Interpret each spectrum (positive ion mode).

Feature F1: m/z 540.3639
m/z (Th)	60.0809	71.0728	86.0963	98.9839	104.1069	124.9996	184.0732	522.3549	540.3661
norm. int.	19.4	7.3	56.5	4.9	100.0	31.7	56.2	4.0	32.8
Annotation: Ion C26H55NO8P+, likely [M+H]+ of C26H54NO8P; structure open. Class: Glycerophospholipids. Retention time: 7.7 min.
Peaks: 540.3661 = C26H55NO8P+ (precursor); 522.3549 = C26H53NO7P+; 184.0732 = C5H15NO4P+; 124.9996 = C2H6O4P+; 104.1069 = C5H14NO+; 98.9839 = H4O4P+; 86.0963 = C5H12N+; 60.0809 = C3H10N+

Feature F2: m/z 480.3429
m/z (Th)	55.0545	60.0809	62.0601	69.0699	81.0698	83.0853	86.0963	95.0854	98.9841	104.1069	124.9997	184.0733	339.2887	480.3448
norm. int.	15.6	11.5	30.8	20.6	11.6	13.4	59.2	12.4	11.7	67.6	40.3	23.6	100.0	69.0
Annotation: Ion C24H51NO6P+, likely [M+H]+ of C24H50NO6P; structure open. Class: Glycerophospholipids. This scan alone may not settle the call. Retention time: 7.7 min.
Peaks: 480.3448 = C24H51NO6P+ (precursor); 339.2887 = C21H39O3+; 184.0733 = C5H15NO4P+; 124.9997 = C2H6O4P+; 104.1069 = C5H14NO+; 98.9841 = H4O4P+; 95.0854 = C7H11+; 86.0963 = C5H12N+; 83.0853 = C6H11+; 81.0698 = C6H9+; 69.0699 = C5H9+; 62.0601 = C2H8NO+; 60.0809 = C3H10N+; 55.0545 = C4H7+

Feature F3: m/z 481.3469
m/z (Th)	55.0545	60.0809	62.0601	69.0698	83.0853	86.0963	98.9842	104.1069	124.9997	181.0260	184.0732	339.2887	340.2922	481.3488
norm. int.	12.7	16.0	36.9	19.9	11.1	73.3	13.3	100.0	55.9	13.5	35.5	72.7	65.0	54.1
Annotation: Likely the lipid LPC O-16:1 (C24H50NO6P, [M+H]+). What was isolated is the M+1 isotope of that ion. Retention time: 7.7 min.

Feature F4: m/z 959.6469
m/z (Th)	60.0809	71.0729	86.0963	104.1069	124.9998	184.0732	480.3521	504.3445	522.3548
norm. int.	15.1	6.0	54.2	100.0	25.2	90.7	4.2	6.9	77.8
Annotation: Small ions: 104.1069 C5H14NO+, 86.0963 C5H12N+, 60.0809 C3H10N+. Possible markers: 104.1069 (choline). No formula scored well. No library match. Retention time: 7.7 min.

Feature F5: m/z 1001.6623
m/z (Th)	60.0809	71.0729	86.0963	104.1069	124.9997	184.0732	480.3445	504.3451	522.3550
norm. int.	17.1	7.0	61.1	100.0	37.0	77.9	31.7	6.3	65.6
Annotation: Small ions: 104.1069 C5H14NO+, 86.0963 C5H12N+, 60.0809 C3H10N+. Possible markers: 104.1069 (choline). No formula scored well. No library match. Retention time: 7.7 min.

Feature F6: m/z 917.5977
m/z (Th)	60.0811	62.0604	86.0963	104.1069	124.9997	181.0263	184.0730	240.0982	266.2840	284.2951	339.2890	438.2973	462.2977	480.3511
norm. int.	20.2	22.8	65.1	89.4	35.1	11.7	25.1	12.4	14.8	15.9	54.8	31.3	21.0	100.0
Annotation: Small ions: 104.1069 C5H14NO+, 86.0963 C5H12N+, 62.0604 C2H8NO+, 60.0811 C3H10N+. Possible markers: 104.1069 (choline). No formula scored well. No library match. Retention time: 7.7 min.

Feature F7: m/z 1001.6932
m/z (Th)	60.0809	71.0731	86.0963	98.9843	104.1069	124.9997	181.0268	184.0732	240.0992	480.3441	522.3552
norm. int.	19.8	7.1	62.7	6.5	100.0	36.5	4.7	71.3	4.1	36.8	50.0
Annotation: Small ions: 104.1069 C5H14NO+, 86.0963 C5H12N+, 60.0809 C3H10N+. Possible markers: 104.1069 (choline). No formula scored well. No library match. Retention time: 7.8 min.

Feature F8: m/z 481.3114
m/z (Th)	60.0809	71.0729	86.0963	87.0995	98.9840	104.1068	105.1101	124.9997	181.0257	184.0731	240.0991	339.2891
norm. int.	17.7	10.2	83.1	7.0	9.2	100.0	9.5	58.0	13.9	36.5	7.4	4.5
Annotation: Tentatively the lipid LPC 15:1 (C23H46NO7P, [M+H]+). What was isolated is the M+1 isotope of that ion. Retention time: 7.8 min.

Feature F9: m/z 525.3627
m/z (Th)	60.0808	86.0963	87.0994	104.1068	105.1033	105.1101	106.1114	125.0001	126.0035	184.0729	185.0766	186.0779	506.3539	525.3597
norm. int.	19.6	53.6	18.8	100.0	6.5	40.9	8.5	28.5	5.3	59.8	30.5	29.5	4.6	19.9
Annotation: Small ions: 104.1068 C5H14NO+, 86.0963 C5H12N+, 60.0808 C3H10N+. Possible markers: 104.1068 (choline). No formula scored well. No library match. Retention time: 7.8 min.

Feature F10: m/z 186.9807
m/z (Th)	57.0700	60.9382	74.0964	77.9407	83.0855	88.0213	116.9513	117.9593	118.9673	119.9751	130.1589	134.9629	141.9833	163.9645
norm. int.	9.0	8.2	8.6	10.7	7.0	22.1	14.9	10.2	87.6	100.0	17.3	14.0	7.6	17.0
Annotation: Likely inorganic or metal-containing ion. Retention time: 7.8 min.

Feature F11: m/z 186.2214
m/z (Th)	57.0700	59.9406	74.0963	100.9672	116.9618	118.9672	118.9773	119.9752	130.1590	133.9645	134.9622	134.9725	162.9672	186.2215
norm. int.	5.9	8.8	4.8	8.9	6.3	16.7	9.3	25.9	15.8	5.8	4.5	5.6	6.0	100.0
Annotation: The ion is C12H28N+. Retention time: 7.8 min.

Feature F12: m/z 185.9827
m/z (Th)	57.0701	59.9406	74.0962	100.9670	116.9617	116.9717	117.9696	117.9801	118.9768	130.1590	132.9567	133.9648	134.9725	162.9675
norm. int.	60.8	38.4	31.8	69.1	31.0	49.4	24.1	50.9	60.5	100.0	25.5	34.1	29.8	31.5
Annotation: Likely inorganic or metal-containing ion. Retention time: 7.8 min.

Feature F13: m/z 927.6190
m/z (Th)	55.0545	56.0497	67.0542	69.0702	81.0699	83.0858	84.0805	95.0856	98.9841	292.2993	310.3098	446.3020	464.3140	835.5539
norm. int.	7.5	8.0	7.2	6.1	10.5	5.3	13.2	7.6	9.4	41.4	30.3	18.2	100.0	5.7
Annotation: Best ion formula, uncertain: C46H93N2O12P2+. Retention time: 7.9 min.
Peaks: 835.5539 = C39H85N2O12P2+; 446.3020 = C23H45NO5P+; 310.3098 = C20H40NO+; 292.2993 = C20H38N+; 98.9841 = H4O4P+; 95.0856 = C7H11+; 84.0805 = C5H10N+; 83.0858 = C6H11+; 81.0699 = C6H9+; 69.0702 = C5H9+; 67.0542 = C5H7+; 56.0497 = C3H6N+; 55.0545 = C4H7+

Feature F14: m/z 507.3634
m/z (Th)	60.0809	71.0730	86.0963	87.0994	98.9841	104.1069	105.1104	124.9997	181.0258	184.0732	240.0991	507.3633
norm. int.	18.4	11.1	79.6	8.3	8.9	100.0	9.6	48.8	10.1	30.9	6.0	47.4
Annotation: Likely the lipid LPC O-18:2 (C26H52NO6P, [M+H]+). What was isolated is the M+1 isotope of that ion. Retention time: 7.9 min.

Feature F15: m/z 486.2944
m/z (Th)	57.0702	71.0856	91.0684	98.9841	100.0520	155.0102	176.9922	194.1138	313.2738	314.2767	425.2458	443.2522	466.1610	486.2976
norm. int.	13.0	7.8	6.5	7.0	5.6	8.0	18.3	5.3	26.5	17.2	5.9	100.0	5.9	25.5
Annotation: Likely the lipid LPE O-18:2 (C23H46NO6P, [M+Na]+). Retention time: 7.9 min.
Peaks: 486.2976 = C23H46NNaO6P+ (precursor); 443.2522 = C21H41NaO6P+; 313.2738 = C19H37O3+; 176.9922 = C3H7NaO5P+; 71.0856 = C5H11+; 57.0702 = C4H9+

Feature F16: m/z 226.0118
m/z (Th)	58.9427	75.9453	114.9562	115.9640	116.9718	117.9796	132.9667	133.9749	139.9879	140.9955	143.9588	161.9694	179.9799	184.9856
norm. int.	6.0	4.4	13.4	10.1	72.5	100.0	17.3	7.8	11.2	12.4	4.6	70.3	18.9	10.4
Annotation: Likely inorganic or metal-containing ion. Retention time: 8.0 min.

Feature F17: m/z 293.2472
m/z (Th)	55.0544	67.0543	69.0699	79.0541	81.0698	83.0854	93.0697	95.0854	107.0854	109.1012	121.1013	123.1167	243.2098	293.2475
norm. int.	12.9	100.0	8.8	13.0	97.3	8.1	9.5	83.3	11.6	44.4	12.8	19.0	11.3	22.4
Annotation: Tentatively the lipid FA 18:3 methyl ester (C19H32O2, [M+H]+). Retention time: 8.1 min.
Peaks: 293.2475 = C19H33O2+ (precursor); 243.2098 = C18H27+; 123.1167 = C9H15+; 121.1013 = C9H13+; 109.1012 = C8H13+; 107.0854 = C8H11+; 95.0854 = C7H11+; 93.0697 = C7H9+; 83.0854 = C6H11+; 81.0698 = C6H9+; 79.0541 = C6H7+; 69.0699 = C5H9+; 67.0543 = C5H7+; 55.0544 = C4H7+

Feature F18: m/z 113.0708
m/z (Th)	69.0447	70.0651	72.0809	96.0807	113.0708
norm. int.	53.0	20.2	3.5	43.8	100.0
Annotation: Likely OCCn1ccnc1 (C5H8N2O, [M+H]+). Class: Azoles. Retention time: 8.1 min.
Peaks: 113.0708 = C5H9N2O+ (precursor); 70.0651 = C4H8N+; 69.0447 = C3H5N2+
Possible structures for C5H8N2O [M+H]+ (probability): OCCn1ccnc1 (0.75); something else (0.25)

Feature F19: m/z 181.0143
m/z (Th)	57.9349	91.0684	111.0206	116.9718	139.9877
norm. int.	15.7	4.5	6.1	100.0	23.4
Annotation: Likely inorganic or metal-containing ion. Retention time: 8.1 min.

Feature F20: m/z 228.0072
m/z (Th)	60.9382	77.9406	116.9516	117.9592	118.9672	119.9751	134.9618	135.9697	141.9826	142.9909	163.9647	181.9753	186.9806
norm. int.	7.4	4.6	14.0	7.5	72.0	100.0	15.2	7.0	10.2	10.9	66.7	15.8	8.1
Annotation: Likely inorganic or metal-containing ion. Retention time: 8.2 min.

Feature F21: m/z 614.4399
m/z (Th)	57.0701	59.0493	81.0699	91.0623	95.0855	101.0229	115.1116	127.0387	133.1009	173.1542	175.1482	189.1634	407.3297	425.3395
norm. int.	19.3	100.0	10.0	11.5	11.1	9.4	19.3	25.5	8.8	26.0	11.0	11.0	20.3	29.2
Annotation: Best ion formula, uncertain: C37H60NO6+. Retention time: 8.2 min.
Peaks: 425.3395 = C29H45O2+; 407.3297 = C29H43O+; 189.1634 = C14H21+; 175.1482 = C13H19+; 173.1542 = C10H21O2+; 133.1009 = C10H13+; 127.0387 = C6H7O3+; 115.1116 = C7H15O+; 101.0229 = C4H5O3+; 95.0855 = C7H11+; 81.0699 = C6H9+; 59.0493 = C3H7O+; 57.0701 = C4H9+

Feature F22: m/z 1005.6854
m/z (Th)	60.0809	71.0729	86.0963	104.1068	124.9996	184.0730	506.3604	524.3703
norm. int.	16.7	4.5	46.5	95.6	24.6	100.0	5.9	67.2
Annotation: Small ions: 104.1068 C5H14NO+, 86.0963 C5H12N+, 60.0809 C3H10N+. Possible markers: 104.1068 (choline). No formula scored well. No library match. Retention time: 8.2 min.

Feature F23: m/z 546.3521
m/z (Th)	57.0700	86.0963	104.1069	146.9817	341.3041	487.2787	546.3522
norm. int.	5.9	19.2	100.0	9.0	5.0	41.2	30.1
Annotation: Ion C26H54NNaO7P+, likely [M+Na]+ of C26H54NO7P; structure open. Class: Glycerophospholipids. Retention time: 8.2 min.
Peaks: 546.3522 = C26H54NNaO7P+ (precursor); 487.2787 = C23H45NaO7P+; 341.3041 = C21H41O3+; 146.9817 = C2H5NaO4P+; 104.1069 = C5H14NO+; 86.0963 = C5H12N+; 57.0700 = C4H9+

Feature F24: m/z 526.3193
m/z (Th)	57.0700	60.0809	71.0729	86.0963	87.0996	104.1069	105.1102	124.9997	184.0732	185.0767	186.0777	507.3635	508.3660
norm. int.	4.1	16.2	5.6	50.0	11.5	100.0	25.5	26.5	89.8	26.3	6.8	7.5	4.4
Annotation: Small ions: 104.1069 C5H14NO+, 86.0963 C5H12N+, 60.0809 C3H10N+. Possible markers: 104.1069 (choline). No formula scored well. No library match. Retention time: 8.2 min.

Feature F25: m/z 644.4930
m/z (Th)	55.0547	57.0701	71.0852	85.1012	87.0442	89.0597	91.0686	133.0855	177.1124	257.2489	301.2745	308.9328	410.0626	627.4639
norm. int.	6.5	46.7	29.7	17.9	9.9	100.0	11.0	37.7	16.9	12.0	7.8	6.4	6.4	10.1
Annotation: [M+NH4]+ of C32H66O11; a weak lead is CCCCCCCCCCCCOCCOCCOCCOCCOCCOCCOCCOCCOCCOCCO or something close to it. Class: Organooxygen compounds. Retention time: 8.2 min.
Peaks: 301.2745 = C18H37O3+; 177.1124 = C8H17O4+; 133.0855 = C6H13O3+; 89.0597 = C4H9O2+; 87.0442 = C4H7O2+; 85.1012 = C6H13+; 71.0852 = C5H11+; 57.0701 = C4H9+; 55.0547 = C4H7+
Possible structures for C32H66O11 [M+NH4]+ (probability): CCCCCCCCCCCCOCCOCCOCCOCCOCCOCCOCCOCCOCCOCCO (0.52); something else (0.48)

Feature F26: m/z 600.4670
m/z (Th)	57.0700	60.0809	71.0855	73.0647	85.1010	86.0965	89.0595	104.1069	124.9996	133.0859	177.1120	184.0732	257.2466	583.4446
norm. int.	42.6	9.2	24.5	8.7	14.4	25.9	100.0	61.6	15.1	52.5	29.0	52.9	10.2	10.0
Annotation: Small ions: 133.0859 C6H13O3+, 104.1069 C5H14NO+, 89.0595 C4H9O2+, 86.0965 C5H12N+, 85.1010 C6H13+, 73.0647 C4H9O+, 71.0855 C5H11+, 60.0809 C3H10N+, 57.0700 C4H9+. Possible markers: 133.0859 (polyethylene glycol unit), 104.1069 (choline), 89.0595 (polyethylene glycol unit). No formula scored well. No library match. Retention time: 8.3 min.

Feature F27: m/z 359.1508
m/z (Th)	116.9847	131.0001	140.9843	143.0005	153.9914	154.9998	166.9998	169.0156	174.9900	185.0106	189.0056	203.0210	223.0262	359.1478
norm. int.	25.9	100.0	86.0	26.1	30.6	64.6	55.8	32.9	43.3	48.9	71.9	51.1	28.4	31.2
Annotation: Likely metal adduct ion. Retention time: 8.3 min.

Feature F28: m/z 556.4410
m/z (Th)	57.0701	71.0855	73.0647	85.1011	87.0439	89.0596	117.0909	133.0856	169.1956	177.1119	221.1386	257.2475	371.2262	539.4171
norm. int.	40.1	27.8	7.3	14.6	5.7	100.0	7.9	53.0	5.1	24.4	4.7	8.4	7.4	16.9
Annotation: [M+NH4]+ of C28H58O9; probably Octaethylene glycol monododecyl ether, CCCCCCCCCCCCOCCOCCOCCOCCOCCOCCOCCOCCO or a near isomer. Class: Organooxygen compounds. Retention time: 8.3 min.
Peaks: 539.4171 = C28H59O9+; 371.2262 = C16H35O9+; 257.2475 = C16H33O2+; 221.1386 = C10H21O5+; 177.1119 = C8H17O4+; 169.1956 = C12H25+; 133.0856 = C6H13O3+; 117.0909 = C6H13O2+; 89.0596 = C4H9O2+; 87.0439 = C4H7O2+; 85.1011 = C6H13+; 73.0647 = C4H9O+; 71.0855 = C5H11+; 57.0701 = C4H9+
Possible structures for C28H58O9 [M+NH4]+ (probability): Octaethylene glycol monododecyl ether, CCCCCCCCCCCCOCCOCCOCCOCCOCCOCCOCCOCCO (0.73); something else (0.27)

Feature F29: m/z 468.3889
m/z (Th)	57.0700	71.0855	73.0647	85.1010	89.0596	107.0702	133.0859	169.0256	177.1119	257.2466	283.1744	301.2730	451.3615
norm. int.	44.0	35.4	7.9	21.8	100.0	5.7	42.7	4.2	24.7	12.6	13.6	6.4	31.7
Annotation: [M+NH4]+ of C24H50O7; a weak lead is Hexaethylene glycol monododecyl ether, CCCCCCCCCCCCOCCOCCOCCOCCOCCOCCO or something close to it. Class: Organooxygen compounds. Retention time: 8.3 min.
Peaks: 451.3615 = C24H51O7+; 283.1744 = C12H27O7+; 257.2466 = C16H33O2+; 107.0702 = C4H11O3+; 85.1010 = C6H13+; 73.0647 = C4H9O+; 71.0855 = C5H11+; 57.0700 = C4H9+
Possible structures for C24H50O7 [M+NH4]+ (probability): Hexaethylene glycol monododecyl ether, CCCCCCCCCCCCOCCOCCOCCOCCOCCOCCO (0.57); something else (0.43)

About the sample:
Organism: Mus musculus
Instrument: Q Exactive
Sample: extract: 70% methanol; material: cecum; genotype: wild type
Study: BAAT knockout mouse metabolome
